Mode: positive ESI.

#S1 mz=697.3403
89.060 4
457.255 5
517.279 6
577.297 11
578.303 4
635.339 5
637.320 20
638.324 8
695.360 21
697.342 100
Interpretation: Tentative composition C33H54NaO14+. A better scan would help confirm this. Estimated probability 0.76. It comes off at 6.0 min.
Fragment ions: m/z 697.342 C33H54NaO14+ precursor; m/z 635.339 C32H52NaO11+ (loss of CH2O3); m/z 517.279 C27H42NaO8+; m/z 457.255 C25H38NaO6+; m/z 89.060 C4H9O2+

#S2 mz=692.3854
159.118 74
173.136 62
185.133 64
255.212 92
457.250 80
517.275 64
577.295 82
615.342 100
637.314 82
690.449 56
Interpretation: Unknown. It comes off at 6.0 min.

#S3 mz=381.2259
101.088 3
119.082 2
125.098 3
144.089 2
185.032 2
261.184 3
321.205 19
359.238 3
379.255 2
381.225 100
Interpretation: Tentative composition C19H34NaO6+. A better scan would help confirm this. Estimated probability 0.81. It comes off at 6.0 min.
Fragment ions: m/z 381.225 C19H34NaO6+ precursor; m/z 261.184 C17H25O2+

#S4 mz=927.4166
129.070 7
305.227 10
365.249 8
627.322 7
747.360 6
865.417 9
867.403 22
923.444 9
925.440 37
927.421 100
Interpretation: Tentative composition C43H68NaO20+. A better scan would help confirm this. Estimated probability 0.76. It comes off at 6.0 min.
Fragment ions: m/z 927.421 C43H68NaO20+ precursor; m/z 867.403 C43H63O18+ (loss of H5NaO2); m/z 865.417 C42H66NaO17+ (loss of CH2O3); m/z 365.249 C25H33O2+; m/z 305.227 C23H29+; m/z 129.070 C10H9+

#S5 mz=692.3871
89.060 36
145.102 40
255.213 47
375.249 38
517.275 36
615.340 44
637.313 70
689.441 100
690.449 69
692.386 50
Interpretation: Tentative composition C33H58NO14+. A better scan would help confirm this. It comes off at 6.0 min.

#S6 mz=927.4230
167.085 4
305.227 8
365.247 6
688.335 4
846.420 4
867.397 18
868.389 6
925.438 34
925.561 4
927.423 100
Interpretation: Tentative composition C43H68NaO20+. A better scan would help confirm this. It comes off at 6.0 min.

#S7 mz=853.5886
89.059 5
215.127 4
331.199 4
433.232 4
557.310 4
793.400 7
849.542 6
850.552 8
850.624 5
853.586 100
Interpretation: Tentative composition C42H86NaO15+. Another ion of the same compound would help confirm this. It comes off at 6.0 min.

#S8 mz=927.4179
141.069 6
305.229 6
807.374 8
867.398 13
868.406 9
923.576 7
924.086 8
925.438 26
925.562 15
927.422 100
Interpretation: Tentative composition C43H68NaO20+. A better scan would help confirm this. It comes off at 6.0 min.

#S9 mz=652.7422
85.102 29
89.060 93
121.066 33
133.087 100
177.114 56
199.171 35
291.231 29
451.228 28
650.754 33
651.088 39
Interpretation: By mass alone: 89.060 C4H9O2+. Often a marker: 89.060 (polyethylene glycol unit); isomers are possible. It comes off at 6.0 min.

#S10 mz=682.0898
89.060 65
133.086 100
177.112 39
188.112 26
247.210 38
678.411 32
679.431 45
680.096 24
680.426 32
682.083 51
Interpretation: By mass alone: 89.060 C4H9O2+. Often a marker: 89.060 (polyethylene glycol unit); isomers are possible. It comes off at 6.0 min.

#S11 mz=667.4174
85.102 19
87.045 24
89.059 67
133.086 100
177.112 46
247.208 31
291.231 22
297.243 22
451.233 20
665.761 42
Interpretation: By mass alone: 89.059 C4H9O2+, 87.045 C4H7O2+, 85.102 C6H13+. Often a marker: 89.059 (polyethylene glycol unit); isomers are possible. It comes off at 6.0 min.

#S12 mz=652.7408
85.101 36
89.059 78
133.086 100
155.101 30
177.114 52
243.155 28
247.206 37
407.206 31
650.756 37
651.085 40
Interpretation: By mass alone: 89.059 C4H9O2+, 85.101 C6H13+. Often a marker: 89.059 (polyethylene glycol unit); isomers are possible. It comes off at 6.1 min.

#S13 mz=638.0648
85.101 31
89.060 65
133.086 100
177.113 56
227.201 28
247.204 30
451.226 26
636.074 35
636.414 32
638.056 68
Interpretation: By mass alone: 89.060 C4H9O2+, 85.101 C6H13+. Often a marker: 89.060 (polyethylene glycol unit); isomers are possible. It comes off at 6.1 min.

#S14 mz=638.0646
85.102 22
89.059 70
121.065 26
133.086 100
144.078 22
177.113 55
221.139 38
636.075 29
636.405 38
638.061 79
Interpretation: By mass alone: 121.065 C8H9O+, 89.059 C4H9O2+, 85.102 C6H13+. Often a marker: 89.059 (polyethylene glycol unit); isomers are possible. It comes off at 6.1 min.

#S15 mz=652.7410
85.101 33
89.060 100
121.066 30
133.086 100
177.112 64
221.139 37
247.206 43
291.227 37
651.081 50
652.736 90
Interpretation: By mass alone: 89.060 C4H9O2+, 85.101 C6H13+. Often a marker: 89.060 (polyethylene glycol unit); isomers are possible. It comes off at 6.1 min.

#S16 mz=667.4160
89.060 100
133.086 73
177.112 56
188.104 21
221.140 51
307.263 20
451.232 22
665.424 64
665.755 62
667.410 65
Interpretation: By mass alone: 89.060 C4H9O2+. Often a marker: 89.060 (polyethylene glycol unit); isomers are possible. It comes off at 6.1 min.

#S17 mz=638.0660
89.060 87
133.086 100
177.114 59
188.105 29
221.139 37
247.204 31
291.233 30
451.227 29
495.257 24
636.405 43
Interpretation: By mass alone: 89.060 C4H9O2+. Often a marker: 89.060 (polyethylene glycol unit); isomers are possible. It comes off at 6.1 min.

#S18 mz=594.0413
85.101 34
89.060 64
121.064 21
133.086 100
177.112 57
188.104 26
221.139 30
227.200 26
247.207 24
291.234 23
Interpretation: By mass alone: 89.060 C4H9O2+, 85.101 C6H13+. Often a marker: 89.060 (polyethylene glycol unit); isomers are possible. It comes off at 6.1 min.

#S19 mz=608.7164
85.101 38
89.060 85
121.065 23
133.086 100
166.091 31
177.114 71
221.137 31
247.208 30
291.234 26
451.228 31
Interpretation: By mass alone: 121.065 C8H9O+, 89.060 C4H9O2+, 85.101 C6H13+. Often a marker: 89.060 (polyethylene glycol unit); isomers are possible. It comes off at 6.1 min.

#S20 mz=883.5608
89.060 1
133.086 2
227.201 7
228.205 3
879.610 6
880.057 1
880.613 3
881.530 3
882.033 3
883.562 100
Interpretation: [M+Na]+ of C42H84O17; a weak lead is CCCCCCCCCCCC(=O)OCCOCCOCCOCCOCCOCCOCCOCCOCCOCCOCCOCCOCCOCCOCCO or something close to it. It comes off at 6.1 min.

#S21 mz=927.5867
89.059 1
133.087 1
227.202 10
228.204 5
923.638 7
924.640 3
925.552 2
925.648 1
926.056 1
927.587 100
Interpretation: Tentative composition C44H88NaO18+. A better scan would help confirm this. It comes off at 6.1 min.

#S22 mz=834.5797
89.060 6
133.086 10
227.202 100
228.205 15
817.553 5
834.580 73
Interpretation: By mass alone: 89.060 C4H9O2+. It comes off at 6.1 min.

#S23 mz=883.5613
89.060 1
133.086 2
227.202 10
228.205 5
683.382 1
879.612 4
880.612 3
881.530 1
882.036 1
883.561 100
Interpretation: Tentative composition C42H84NaO17+. It comes off at 6.1 min.

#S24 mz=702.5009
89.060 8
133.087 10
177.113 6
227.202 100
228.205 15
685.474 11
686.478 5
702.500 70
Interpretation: Tentative composition C34H72NO13+. A better scan would help confirm this. It comes off at 6.2 min.

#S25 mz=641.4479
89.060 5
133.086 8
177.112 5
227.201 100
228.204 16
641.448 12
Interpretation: [M+H]+ of C32H64O12; probably CCCCCCCCCCCC(=O)OCCOCCOCCOCCOCCOCCOCCOCCOCCOCCO or a near isomer. Likely class: Fatty Acyls. Estimated probability 0.78. It comes off at 6.2 min.
Ranked candidates for C32H64O12 [M+H]+: CCCCCCCCCCCC(=O)OCCOCCOCCOCCOCCOCCOCCOCCOCCOCCO 0.78; not listed 0.22
Fragment ions: m/z 641.448 C32H65O12+ precursor; m/z 227.201 C14H27O2+; m/z 177.112 C8H17O4+; m/z 89.060 C4H9O2+

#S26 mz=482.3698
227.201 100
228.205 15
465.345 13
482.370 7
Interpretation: [M+NH4]+ of C24H48O8; probably CCCCCCCCCCCC(=O)OCCOCCOCCOCCOCCOCCO or a near isomer. Likely class: Fatty Acyls. Estimated probability 0.77. It comes off at 6.2 min.
Ranked candidates for C24H48O8 [M+NH4]+: CCCCCCCCCCCC(=O)OCCOCCOCCOCCOCCOCCO 0.77; not listed 0.23
Fragment ions: m/z 482.370 C24H52NO8+ precursor; m/z 227.201 C14H27O2+

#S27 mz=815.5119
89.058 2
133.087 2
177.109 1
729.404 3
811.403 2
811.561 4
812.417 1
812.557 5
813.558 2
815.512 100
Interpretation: Tentative composition C41H76NaO14+. Another ion of the same compound would help confirm this. It comes off at 6.3 min.

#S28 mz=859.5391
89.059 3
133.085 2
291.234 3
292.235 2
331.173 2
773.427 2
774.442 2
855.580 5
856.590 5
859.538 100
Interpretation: Tentative composition C43H80NaO15+. A better scan would help confirm this. It comes off at 6.3 min.

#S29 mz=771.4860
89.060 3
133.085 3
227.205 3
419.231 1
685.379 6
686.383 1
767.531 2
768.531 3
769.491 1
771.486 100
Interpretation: Likely formula C39H72O13 ([M+Na]+, ion C39H72NaO13+). A better scan would help confirm this. Estimated probability 0.73. It comes off at 6.3 min.
Ranked candidates for C39H72O13 [M+Na]+: CCCCCCCCCc1ccc(OCCOCCOCCOCCOCCOCCOCCOCCOCCOCCOCCOCCO)cc1 0.35; CCCCCCC(C)(C)c1ccc(OCCOCCOCCOCCOCCOCCOCCOCCOCCOCCOCCOCCO)cc1 0.06; not listed 0.59
Fragment ions: m/z 771.486 C39H72NaO13+ precursor; m/z 685.379 C33H58NaO13+ (loss of C6H14); m/z 89.060 C4H9O2+

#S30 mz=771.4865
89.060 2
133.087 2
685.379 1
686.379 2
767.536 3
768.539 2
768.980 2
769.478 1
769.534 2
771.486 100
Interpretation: Tentative composition C39H72NaO13+. It comes off at 6.3 min.

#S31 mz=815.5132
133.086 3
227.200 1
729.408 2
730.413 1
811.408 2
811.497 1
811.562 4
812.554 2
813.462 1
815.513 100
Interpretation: Tentative composition C41H76NaO14+. Another ion of the same compound would help confirm this. It comes off at 6.3 min.

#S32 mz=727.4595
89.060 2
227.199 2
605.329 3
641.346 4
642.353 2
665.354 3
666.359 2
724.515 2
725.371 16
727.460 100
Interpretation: Tentative composition C37H68NaO12+. Another ion of the same compound would help confirm this. It comes off at 6.3 min.

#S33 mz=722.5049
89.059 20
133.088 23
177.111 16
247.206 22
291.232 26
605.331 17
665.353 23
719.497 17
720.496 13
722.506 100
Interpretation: Tentative composition C37H72NO12+. It comes off at 6.3 min.

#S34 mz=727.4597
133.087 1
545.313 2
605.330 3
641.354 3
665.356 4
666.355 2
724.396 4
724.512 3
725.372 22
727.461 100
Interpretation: Tentative composition C37H68NaO12+. Another ion of the same compound would help confirm this. It comes off at 6.3 min.

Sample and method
Sample origin: Homo sapiens
MS platform: maXis impact HD
Sample: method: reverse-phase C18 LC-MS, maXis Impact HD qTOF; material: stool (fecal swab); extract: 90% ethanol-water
Dataset: American Gut Phase 1 - Metabolomics
Accession: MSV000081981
